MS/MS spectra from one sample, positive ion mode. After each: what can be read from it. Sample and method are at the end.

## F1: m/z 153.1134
strong (>30%): 153.113 [C7H13N4+ (precursor)] 112.087 [C5H10N3+ (C2H3N lost)]
medium (5-30%): 136.087 112.036 111.092 [C6H11N2+ (CH2N2 lost)] 111.080 110.072 [C5H8N3+ (C2H5N lost)] 95.061 [C5H7N2+ (C2H6N2 lost)] 85.077 [C4H9N2+ (C3H4N2 lost)]
weak (<5%): 109.076
ID: Best ion formula, uncertain: C7H13N4+. Observed at 11.5 min.

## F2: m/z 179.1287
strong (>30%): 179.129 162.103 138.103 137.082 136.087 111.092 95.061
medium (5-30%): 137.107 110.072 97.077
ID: Neutral losses: NH3 to 162.103. Fragments with one fitting formula: 138.103 C7H12N3+, 111.092 C6H11N2+, 110.072 C5H8N3+, 97.077 C5H9N2+, 95.061 C5H7N2+. No formula scored well. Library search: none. Observed at 11.4 min.

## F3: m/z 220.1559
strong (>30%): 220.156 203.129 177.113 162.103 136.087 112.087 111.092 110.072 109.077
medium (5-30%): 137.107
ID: Neutral losses: NH3 to 203.129. Fragments with one fitting formula: 162.103 C9H12N3+, 112.087 C5H10N3+, 111.092 C6H11N2+, 110.072 C5H8N3+, 109.077 C6H9N2+. No formula scored well. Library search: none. Observed at 11.5 min.

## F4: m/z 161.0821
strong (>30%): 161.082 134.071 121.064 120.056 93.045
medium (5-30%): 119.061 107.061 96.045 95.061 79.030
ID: Fragments with one fitting formula: 119.061 C7H7N2+, 107.061 C6H7N2+, 96.045 C5H6NO+, 95.061 C5H7N2+, 93.045 C5H5N2+, 79.030 C4H3N2+. No formula scored well. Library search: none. Observed at 11.1 min.

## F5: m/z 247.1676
strong (>30%): 247.167 [C12H19N6+ (precursor)] 230.141 [C12H16N5+ (NH3 lost)] 189.114 [C10H13N4+ (C2H6N2 lost)] 163.098 [C8H11N4+ (C4H8N2 lost)] 138.103 [C7H12N3+] 136.087 112.087 [C5H10N3+] 111.092 [C6H11N2+] 110.072 [C5H8N3+]
medium (5-30%): 124.087
ID: Best ion formula, uncertain: C12H19N6+. A better scan would help confirm this. Observed at 11.2 min.

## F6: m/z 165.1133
strong (>30%): 165.113 [C8H13N4+ (precursor)] 148.087 [C8H10N3+ (NH3 lost)] 124.087 83.061 [C4H7N2+ (C4H6N2 lost)]
medium (5-30%): 125.095 123.092 [C7H11N2+ (CH2N2 lost)] 122.071 111.092 [C6H11N2+ (C2H2N2 lost)] 107.061 [C6H7N2+ (C2H6N2 lost)] 97.076 [C5H9N2+ (C3H4N2 lost)]
ID: Best ion formula, uncertain: C8H13N4+. Observed at 11.4 min.

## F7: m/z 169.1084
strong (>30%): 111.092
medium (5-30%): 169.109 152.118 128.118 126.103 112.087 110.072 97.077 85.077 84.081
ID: Neutral losses: HNCO to 126.103. Fragments with one fitting formula: 126.103 C6H12N3+, 112.087 C5H10N3+, 111.092 C6H11N2+, 110.072 C5H8N3+, 97.077 C5H9N2+, 85.077 C4H9N2+, 84.081 C5H10N+. No formula scored well. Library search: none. Observed at 11.3 min.

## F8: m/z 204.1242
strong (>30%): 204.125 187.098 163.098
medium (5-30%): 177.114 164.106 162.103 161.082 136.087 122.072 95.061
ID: Neutral losses: NH3 to 187.098, HCN to 177.114. Fragments with one fitting formula: 163.098 C8H11N4+, 162.103 C9H12N3+, 95.061 C5H7N2+. No formula scored well. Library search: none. Observed at 11.0 min.

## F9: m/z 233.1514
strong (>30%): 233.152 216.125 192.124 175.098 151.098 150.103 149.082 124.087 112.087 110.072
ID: Neutral losses: NH3 to 216.125. Fragments with one fitting formula: 151.098 C7H11N4+, 150.103 C8H12N3+, 149.082 C7H9N4+, 112.087 C5H10N3+, 110.072 C5H8N3+. No formula scored well. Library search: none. Observed at 11.0 min.

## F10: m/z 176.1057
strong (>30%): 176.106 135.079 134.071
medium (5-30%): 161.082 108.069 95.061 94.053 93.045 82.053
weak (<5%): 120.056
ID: No formula scored well. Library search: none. Observed at 11.3 min.

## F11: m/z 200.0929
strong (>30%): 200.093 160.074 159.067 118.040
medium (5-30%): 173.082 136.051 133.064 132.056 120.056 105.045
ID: Neutral losses: HCN to 173.082. Fragments with one fitting formula: 173.082 C9H9N4+, 159.067 C8H7N4+, 132.056 C7H6N3+, 118.040 C6H4N3+, 105.045 C6H5N2+. No formula scored well. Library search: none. Observed at 11.1 min.

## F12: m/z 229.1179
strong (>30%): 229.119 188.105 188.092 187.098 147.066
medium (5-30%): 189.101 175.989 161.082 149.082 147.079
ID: Fragments with one fitting formula: 149.082 C7H9N4+. No formula scored well. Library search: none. Observed at 11.6 min.

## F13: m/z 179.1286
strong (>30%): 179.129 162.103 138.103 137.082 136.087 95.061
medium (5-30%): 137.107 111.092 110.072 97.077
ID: Neutral losses: NH3 to 162.103. Fragments with one fitting formula: 138.103 C7H12N3+, 111.092 C6H11N2+, 110.072 C5H8N3+, 97.077 C5H9N2+, 95.061 C5H7N2+. No formula scored well. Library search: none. Observed at 11.1 min.

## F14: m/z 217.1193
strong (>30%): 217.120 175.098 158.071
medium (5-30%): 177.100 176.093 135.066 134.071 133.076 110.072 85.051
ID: Fragments with one fitting formula: 158.071 C9H8N3+, 110.072 C5H8N3+. No formula scored well. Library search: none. Observed at 11.5 min.

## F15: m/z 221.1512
strong (>30%): 112.087 [C5H10N3+]
medium (5-30%): 221.152 [C10H17N6+ (precursor)] 179.129 [C9H15N4+ (CH2N2 lost)] 162.102 [C9H12N3+ (CH5N3 lost)] 138.103 [C7H12N3+ (C3H5N3 lost)] 137.082 136.087 111.092 [C6H11N2+] 110.072 [C5H8N3+] 85.077 [C4H9N2+]
ID: C10H17N6+; most likely C10H16N6 as [M+H]+. No structure assigned. Observed at 11.2 min.

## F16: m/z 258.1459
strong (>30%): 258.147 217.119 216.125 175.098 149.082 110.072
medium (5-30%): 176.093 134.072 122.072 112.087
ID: Neutral losses: C6H10O4 to 112.087. Fragments with one fitting formula: 149.082 C7H9N4+, 112.087 C5H10N3+, 110.072 C5H8N3+. No formula scored well. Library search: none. Observed at 11.0 min.

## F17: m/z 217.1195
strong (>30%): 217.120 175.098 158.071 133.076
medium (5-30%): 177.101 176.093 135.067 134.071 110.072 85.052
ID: Fragments with one fitting formula: 158.071 C9H8N3+, 135.067 C6H7N4+, 110.072 C5H8N3+. No formula scored well. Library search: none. Observed at 11.0 min.

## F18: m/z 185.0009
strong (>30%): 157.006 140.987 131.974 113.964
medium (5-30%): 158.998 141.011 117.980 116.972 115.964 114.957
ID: Likely inorganic or metal-containing ion. Observed at 11.0 min.

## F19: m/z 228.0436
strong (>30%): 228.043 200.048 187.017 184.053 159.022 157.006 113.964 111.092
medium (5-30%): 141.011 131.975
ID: Probably not a sample metabolite as such: iron adduct ion, FeC7H17O3Na+. Observed at 11.4 min.

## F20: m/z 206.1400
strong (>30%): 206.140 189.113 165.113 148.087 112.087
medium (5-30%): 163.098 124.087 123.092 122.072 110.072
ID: Neutral losses: NH3 to 189.113. Fragments with one fitting formula: 165.113 C8H13N4+, 148.087 C8H10N3+, 123.092 C7H11N2+, 112.087 C5H10N3+, 110.072 C5H8N3+. No formula scored well. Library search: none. Observed at 11.1 min.

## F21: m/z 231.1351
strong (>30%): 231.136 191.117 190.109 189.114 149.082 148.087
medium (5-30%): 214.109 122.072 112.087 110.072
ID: Neutral losses: NH3 to 214.109. Fragments with one fitting formula: 149.082 C7H9N4+, 112.087 C5H10N3+, 110.072 C5H8N3+. No formula scored well. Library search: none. Observed at 11.2 min.

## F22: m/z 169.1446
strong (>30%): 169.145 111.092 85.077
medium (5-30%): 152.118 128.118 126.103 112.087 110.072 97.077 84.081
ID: Neutral losses: NH3 to 152.118. Fragments with one fitting formula: 152.118 C8H14N3+, 128.118 C6H14N3+, 126.103 C6H12N3+, 112.087 C5H10N3+, 111.092 C6H11N2+, 110.072 C5H8N3+, 97.077 C5H9N2+, 85.077 C4H9N2+, 84.081 C5H10N+. No formula scored well. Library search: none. Observed at 11.3 min.

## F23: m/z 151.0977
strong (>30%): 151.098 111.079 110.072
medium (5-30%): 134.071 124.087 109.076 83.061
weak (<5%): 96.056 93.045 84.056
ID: Fragments with one fitting formula: 110.072 C5H8N3+, 109.076 C6H9N2+, 83.061 C4H7N2+. No formula scored well. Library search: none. Observed at 11.3 min.

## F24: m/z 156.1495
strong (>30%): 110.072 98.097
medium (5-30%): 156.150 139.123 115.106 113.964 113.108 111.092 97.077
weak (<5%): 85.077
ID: C8H18N3+; most likely C8H17N3 as [M+H]+. No structure assigned. Observed at 11.0 min.

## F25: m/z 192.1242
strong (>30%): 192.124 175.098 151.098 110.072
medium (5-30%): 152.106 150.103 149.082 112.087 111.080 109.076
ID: Neutral losses: NH3 to 175.098. Fragments with one fitting formula: 151.098 C7H11N4+, 150.103 C8H12N3+, 149.082 C7H9N4+, 112.087 C5H10N3+, 110.072 C5H8N3+, 109.076 C6H9N2+. No formula scored well. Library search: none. Observed at 11.5 min.

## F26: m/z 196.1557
strong (>30%): 196.156 [C9H18N5+ (precursor)] 179.129 [C9H15N4+ (NH3 lost)] 138.103 [C7H12N3+ (C2H6N2 lost)] 114.103 [C5H12N3+ (C4H6N2 lost)] 112.087 [C5H10N3+ (C4H8N2 lost)] 85.077 [C4H9N2+]
medium (5-30%): 155.129 [C7H15N4+ (C2H3N lost)] 153.113 [C7H13N4+ (C2H5N lost)] 113.108 [C6H13N2+ (C3H5N3 lost)] 111.092 [C6H11N2+ (C3H7N3 lost)]
ID: Best ion formula, uncertain: C9H18N5+. Observed at 11.0 min.

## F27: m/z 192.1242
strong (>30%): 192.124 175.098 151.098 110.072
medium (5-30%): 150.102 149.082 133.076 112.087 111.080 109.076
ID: Neutral losses: NH3 to 175.098. Fragments with one fitting formula: 151.098 C7H11N4+, 149.082 C7H9N4+, 133.076 C8H9N2+, 112.087 C5H10N3+, 110.072 C5H8N3+, 109.076 C6H9N2+. No formula scored well. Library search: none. Observed at 11.0 min.

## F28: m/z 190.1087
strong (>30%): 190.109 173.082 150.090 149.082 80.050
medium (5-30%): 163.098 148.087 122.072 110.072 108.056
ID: Neutral losses: NH3 to 173.082, HCN to 163.098. Fragments with one fitting formula: 173.082 C9H9N4+, 163.098 C8H11N4+, 149.082 C7H9N4+, 148.087 C8H10N3+, 110.072 C5H8N3+, 108.056 C5H6N3+. No formula scored well. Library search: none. Observed at 11.4 min.

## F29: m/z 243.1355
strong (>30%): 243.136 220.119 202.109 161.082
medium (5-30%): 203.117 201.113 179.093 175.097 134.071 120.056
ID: Fragments with one fitting formula: 161.082 C8H9N4+. No formula scored well. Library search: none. Observed at 11.2 min.

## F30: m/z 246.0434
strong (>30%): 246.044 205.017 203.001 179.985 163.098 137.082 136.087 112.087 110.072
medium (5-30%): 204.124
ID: No formula scored well. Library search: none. Observed at 11.2 min.

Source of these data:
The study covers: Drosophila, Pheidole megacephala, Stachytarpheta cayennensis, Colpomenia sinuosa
Acquired on: Q Exactive
Preparation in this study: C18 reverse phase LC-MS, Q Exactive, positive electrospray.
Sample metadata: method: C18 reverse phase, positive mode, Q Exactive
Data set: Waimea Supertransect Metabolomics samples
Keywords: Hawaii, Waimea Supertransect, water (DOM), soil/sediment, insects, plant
